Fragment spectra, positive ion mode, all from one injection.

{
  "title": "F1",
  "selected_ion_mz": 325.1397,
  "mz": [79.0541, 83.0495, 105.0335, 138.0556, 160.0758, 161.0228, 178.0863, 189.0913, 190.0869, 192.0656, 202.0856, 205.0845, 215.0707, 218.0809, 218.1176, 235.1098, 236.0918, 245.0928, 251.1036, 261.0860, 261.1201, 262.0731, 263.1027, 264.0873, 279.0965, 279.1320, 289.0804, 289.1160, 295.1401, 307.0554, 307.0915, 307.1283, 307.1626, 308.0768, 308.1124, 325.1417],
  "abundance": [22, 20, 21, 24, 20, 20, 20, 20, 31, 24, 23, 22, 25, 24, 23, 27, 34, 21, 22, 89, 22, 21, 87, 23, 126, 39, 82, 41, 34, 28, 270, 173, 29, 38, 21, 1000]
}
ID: Tentative composition C15H21N2O6+. A better scan would help confirm this. Elutes at 65 s.

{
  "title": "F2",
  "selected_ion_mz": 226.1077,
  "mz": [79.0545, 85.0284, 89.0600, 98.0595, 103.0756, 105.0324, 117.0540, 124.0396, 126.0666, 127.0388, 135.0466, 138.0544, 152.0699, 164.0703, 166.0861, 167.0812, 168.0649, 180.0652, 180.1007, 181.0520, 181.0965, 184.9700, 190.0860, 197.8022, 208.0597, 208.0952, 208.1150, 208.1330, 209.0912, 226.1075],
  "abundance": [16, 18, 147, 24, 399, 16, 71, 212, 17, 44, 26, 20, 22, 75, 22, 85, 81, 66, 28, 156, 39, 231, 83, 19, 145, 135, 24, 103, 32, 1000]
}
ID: Tentative composition C11H16NO4+. Confidence 0.82. Elutes at 64 s.
Peak formulas, by exact mass: 85.0284 C4H5O2+ (loss of C7H11NO2); 89.0600 C4H9O2+ (loss of C7H7NO2); 98.0595 C5H8NO+ (loss of C6H8O3); 103.0756 C5H11O2+ (loss of C6H5NO2); 117.0540 C5H9O3+ (loss of C6H7NO); 124.0396 C6H6NO2+ (loss of C5H10O2); 127.0388 C6H7O3+ (loss of C5H9NO); 138.0544 C7H8NO2+ (loss of C4H8O2); 164.0703 C9H10NO2+ (loss of C2H6O2); 166.0861 C9H12NO2+ (loss of C2H4O2); 168.0649 C8H10NO3+ (loss of C3H6O); 180.0652 C9H10NO3+ (loss of C2H6O); 190.0860 C11H12NO2+ (loss of 2 H2O); 226.1075 precursor

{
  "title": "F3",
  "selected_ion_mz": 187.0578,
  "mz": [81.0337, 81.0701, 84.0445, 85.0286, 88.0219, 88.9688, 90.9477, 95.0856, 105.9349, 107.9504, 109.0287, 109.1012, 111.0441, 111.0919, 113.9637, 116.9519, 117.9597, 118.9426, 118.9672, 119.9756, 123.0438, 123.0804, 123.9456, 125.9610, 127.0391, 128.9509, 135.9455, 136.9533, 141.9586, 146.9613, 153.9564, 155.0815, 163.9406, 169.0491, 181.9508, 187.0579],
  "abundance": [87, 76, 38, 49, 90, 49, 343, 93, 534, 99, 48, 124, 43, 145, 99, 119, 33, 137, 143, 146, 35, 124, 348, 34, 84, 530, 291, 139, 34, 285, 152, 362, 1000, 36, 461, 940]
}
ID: Tentative composition C6H12NaO5+. A better scan would help confirm this. Some main peaks are unassigned, so the spectrum may be mixed. Elutes at 52 s.

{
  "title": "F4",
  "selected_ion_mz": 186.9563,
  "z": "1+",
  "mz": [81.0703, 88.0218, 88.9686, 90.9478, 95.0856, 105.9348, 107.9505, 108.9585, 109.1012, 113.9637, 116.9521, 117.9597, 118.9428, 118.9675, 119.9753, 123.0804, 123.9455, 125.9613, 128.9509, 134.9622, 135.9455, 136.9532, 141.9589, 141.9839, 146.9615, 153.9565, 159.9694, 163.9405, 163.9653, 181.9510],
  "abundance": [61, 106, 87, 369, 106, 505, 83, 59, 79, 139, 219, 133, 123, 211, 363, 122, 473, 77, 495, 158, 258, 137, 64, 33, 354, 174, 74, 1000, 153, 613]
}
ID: Likely inorganic or metal-containing ion. Confidence 0.80. Elutes at 51 s.

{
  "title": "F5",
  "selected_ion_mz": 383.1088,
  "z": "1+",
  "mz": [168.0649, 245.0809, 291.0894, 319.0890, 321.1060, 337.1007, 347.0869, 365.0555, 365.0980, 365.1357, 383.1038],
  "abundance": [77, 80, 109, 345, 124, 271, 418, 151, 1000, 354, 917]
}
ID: Neutral losses: H2O to 365.0980, 2 H2O to 347.0869. Elutes at 56 s.

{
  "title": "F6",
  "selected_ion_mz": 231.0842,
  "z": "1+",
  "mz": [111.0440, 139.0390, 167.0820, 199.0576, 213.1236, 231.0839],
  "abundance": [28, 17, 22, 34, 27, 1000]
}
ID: Tentative composition C8H16NaO6+. Confidence 0.90. Elutes at 57 s.
Chance of each structure for C8H16O6 [M+Na]+: 2-(hydroxymethyl)-4,6-dimethoxyoxane-3,5-diol, COC1OC(CO)C(O)C(OC)C1O (9%); .alpha.-Methyl 4-methylmannoside, COC1OC(CO)C(OC)C(O)C1O (6%); 2-(hydroxymethyl)-5,6-dimethoxyoxane-3,4-diol, COC1OC(CO)C(O)C(O)C1OC (5%); 2-(1-hydroxyethyl)-6-methoxyoxane-3,4,5-triol, COC1OC(C(C)O)C(O)C(O)C1O (3%); other (77%)
Peak formulas, by exact mass: 111.0440 C6H7O2+ (loss of C2H9NaO4); 139.0390 C7H7O3+ (loss of CH9NaO3); 199.0576 C7H12NaO5+ (loss of CH4O); 231.0839 precursor

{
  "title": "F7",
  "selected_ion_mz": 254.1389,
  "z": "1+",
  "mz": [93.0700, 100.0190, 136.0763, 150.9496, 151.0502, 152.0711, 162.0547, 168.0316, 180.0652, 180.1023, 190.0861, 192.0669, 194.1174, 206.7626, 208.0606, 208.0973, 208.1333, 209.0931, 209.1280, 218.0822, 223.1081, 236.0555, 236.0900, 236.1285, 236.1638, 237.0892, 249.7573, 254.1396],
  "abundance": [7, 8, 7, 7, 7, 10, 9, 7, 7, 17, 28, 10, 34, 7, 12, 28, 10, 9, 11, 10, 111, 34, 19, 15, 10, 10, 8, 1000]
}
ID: Tentative composition C13H20NO4+. This ion alone may not settle the call. Elutes at 60 s.

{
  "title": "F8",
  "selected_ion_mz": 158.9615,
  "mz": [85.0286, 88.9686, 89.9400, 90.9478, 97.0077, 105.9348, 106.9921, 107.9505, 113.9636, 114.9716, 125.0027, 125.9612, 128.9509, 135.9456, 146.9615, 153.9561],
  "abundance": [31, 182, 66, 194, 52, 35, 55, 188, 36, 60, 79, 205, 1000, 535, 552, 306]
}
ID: Likely inorganic or metal-containing ion. Confidence 0.80. Elutes at 55 s.

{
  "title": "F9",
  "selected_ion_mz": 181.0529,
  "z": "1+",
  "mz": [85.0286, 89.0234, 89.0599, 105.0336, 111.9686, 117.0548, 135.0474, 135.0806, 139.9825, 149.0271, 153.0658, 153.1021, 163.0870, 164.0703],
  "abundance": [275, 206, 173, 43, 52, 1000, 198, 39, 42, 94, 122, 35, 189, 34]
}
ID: Ion C6H13O4S+, likely [M+H]+ of C6H12O4S; structure open. Confidence 0.89. Elutes at 61 s.
Peak formulas, by exact mass: 85.0286 C4H5O2+ (loss of C2H8O2S); 89.0234 C3H5O3+ (loss of C3H8OS); 89.0599 C4H9O2+ (loss of C2H4O2S); 117.0548 C5H9O3+ (loss of CH4OS); 135.0474 C5H11O2S+ (loss of CH2O2); 149.0271 C5H9O3S+ (loss of CH4O)

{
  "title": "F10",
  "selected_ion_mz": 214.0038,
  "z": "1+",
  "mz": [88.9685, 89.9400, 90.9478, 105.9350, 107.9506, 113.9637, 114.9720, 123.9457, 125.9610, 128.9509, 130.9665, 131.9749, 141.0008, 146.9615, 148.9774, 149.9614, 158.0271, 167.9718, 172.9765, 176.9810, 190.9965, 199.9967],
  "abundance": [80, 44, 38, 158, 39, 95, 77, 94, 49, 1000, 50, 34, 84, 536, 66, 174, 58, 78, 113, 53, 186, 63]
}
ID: Likely inorganic or metal-containing ion. Confidence 0.80. Elutes at 47 s.

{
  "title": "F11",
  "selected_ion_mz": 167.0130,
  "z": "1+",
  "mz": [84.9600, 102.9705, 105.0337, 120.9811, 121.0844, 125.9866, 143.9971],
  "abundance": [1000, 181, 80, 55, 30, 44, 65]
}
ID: Likely inorganic or metal-containing ion. Confidence 0.80. Elutes at 57 s.

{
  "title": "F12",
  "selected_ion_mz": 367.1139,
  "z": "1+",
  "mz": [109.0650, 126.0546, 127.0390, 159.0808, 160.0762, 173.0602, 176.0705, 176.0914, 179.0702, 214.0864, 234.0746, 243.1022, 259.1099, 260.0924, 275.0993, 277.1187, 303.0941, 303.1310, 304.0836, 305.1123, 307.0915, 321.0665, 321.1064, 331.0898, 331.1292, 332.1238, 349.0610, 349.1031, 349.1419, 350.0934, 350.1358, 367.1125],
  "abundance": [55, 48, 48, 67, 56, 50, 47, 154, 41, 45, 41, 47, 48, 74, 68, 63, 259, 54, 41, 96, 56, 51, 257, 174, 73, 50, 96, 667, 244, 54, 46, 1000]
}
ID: Composition C16H19N2O8+; not identified further. A better scan would help confirm this. Confidence 0.92. Elutes at 63 s.
Peak formulas, by exact mass: 109.0650 C7H9O+; 126.0546 C6H8NO2+; 127.0390 C6H7O3+; 159.0808 C11H11O+; 160.0762 C10H10NO+; 173.0602 C11H9O2+ (loss of C5H10N2O6); 176.0705 C10H10NO2+ (loss of C6H9NO6); 176.0914 C7H14NO4+ (loss of C9H5NO4); 179.0702 C10H11O3+ (loss of C6H8N2O5); 214.0864 C13H12NO2+ (loss of C3H7NO6); 243.1022 C15H15O3+ (loss of CH4N2O5); 260.0924 C14H14NO4+ (loss of C2H5NO4); 277.1187 C14H17N2O4+ (loss of C2H2O4); 303.0941 C12H17NO8+•; 304.0836 C15H14NO6+ (loss of CH5NO2); 305.1123 C15H17N2O5+ (loss of CH2O3); 349.1031 C16H17N2O7+ (loss of H2O); 367.1125 precursor

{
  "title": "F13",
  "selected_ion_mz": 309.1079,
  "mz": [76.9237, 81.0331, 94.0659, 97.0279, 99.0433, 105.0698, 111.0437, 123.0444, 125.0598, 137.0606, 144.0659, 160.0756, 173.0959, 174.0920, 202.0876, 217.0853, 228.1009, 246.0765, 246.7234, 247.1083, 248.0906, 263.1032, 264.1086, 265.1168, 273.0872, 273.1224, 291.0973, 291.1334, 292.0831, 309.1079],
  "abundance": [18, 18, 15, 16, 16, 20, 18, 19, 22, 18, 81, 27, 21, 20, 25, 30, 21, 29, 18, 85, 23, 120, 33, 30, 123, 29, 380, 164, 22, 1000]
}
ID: Ion C14H17N2O6+, likely [M+H]+ of C14H16N2O6; structure open. Confidence 0.83. Elutes at 69 s.
Chance of each structure for C14H16N2O6 [M+H]+: Indicaxanthin, O=C([O-])C1=CC(=CC=[N+]2CCCC2C(=O)O)CC(C(=O)O)N1 (11%); other (89%)
Peak formulas, by exact mass: 81.0331 C5H5O+; 97.0279 C5H5O2+; 99.0433 C5H7O2+; 105.0698 C8H9+; 111.0437 C6H7O2+ (loss of C8H10N2O4); 123.0444 C7H7O2+ (loss of C7H10N2O4); 125.0598 C7H9O2+ (loss of C7H8N2O4); 137.0606 C8H9O2+ (loss of C6H8N2O4); 144.0659 C6H10NO3+ (loss of C8H7NO3); 160.0756 C10H10NO+ (loss of C4H7NO5); 173.0959 C12H13O+ (loss of C2H4N2O5); 174.0920 C11H12NO+ (loss of C3H5NO5); 202.0876 C12H12NO2+ (loss of C2H5NO4); 217.0853 C13H13O3+ (loss of CH4N2O3); 246.0765 C13H12NO4+ (loss of CH5NO2); 247.1083 C13H15N2O3+ (loss of CH2O3); 263.1032 C13H15N2O4+ (loss of CH2O2); 273.0872 C14H13N2O4+ (loss of 2 H2O); 291.0973 C14H15N2O5+ (loss of H2O); 292.0831 C14H14NO6+ (loss of NH3); 309.1079 precursor

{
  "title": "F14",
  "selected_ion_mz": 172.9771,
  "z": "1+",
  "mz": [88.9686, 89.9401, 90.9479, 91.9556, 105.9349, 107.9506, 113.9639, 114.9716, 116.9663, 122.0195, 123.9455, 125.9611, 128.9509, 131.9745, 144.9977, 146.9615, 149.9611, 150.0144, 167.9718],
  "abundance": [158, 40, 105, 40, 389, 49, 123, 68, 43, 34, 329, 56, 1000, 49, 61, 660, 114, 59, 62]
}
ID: Likely inorganic or metal-containing ion. Confidence 0.80. Elutes at 49 s.

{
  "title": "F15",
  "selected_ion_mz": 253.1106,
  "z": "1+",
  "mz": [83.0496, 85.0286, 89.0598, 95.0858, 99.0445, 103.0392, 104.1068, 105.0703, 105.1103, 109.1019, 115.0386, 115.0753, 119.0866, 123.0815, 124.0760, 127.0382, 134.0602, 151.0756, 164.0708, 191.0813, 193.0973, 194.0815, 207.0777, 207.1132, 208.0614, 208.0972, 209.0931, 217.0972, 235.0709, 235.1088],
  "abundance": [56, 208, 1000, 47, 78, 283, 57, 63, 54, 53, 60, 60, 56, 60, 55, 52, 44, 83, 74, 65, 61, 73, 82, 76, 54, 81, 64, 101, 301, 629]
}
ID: Fragments with one fitting formula: 124.0760 C7H10NO+, 109.1019 C8H13+, 105.0703 C8H9+, 103.0392 C4H7O3+, 89.0598 C4H9O2+, 83.0496 C5H7O+. Possible markers: 89.0598 (polyethylene glycol unit). Elutes at 59 s.

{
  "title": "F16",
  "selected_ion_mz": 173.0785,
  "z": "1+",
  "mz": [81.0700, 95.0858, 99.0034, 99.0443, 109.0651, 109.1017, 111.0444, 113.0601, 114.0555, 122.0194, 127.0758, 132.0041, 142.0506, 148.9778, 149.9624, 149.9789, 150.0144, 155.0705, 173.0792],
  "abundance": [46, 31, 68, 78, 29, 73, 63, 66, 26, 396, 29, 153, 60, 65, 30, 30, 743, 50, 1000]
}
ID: Tentative composition C6H14NaO4+. Some main peaks are unassigned, so the spectrum may be mixed. Elutes at 67 s.

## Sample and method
Source given for the study: environmental samples
MS platform: Q-Exactive
Preparation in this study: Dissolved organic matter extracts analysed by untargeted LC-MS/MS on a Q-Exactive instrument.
Method: Q-Exactive LC-MS/MS
Material: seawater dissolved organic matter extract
Data set: DOM Scripps Pier - 02162016
Accession: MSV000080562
